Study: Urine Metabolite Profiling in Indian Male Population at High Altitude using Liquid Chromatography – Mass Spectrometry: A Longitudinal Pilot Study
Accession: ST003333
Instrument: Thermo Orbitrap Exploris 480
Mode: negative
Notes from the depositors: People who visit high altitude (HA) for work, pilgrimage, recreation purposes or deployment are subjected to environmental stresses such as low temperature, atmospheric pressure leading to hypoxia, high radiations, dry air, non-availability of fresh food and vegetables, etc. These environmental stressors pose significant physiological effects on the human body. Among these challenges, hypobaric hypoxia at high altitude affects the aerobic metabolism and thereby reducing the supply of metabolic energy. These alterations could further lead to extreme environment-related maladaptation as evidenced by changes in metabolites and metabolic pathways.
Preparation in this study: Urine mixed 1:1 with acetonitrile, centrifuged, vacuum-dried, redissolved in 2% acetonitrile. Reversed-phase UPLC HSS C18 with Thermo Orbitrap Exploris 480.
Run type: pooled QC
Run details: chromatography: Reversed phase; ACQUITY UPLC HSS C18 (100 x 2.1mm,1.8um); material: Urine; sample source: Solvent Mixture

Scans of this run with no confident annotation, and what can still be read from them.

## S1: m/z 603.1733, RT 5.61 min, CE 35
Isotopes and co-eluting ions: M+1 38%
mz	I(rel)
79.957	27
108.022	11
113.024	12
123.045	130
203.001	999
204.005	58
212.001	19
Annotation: Fragments with one fitting formula: 123.045 C7H7O2-. Ranked ion formulas (unconfirmed): C36H28FN2O4S-, score 0.43.

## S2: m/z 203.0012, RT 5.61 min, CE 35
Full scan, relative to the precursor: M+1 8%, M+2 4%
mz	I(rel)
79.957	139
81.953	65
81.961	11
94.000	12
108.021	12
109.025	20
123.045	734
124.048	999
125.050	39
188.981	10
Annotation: C7H7O5S-; most likely C7H8O5S as [M-H]-. No structure assigned. Much of the strong signal is not assigned to this ion.

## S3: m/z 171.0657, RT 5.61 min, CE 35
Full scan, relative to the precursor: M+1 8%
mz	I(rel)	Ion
42.924	15
59.014	90	C2H3O2-
81.034	159	C5H5O- loss of C3H6O3
100.040	17
107.892	16
109.066	493	C7H9O- loss of CH2O3
110.069	38
127.076	999	C7H11O2- loss of CO2
128.079	71
128.108	30
130.087	123
132.003	15
153.055	75	C8H9O3- loss of H2O
171.066	748	C8H11O4- (precursor)
Annotation: C8H11O4-; most likely C8H12O4 as [M-H]-. No structure assigned. A better scan would help confirm this. Estimated probability 0.92.
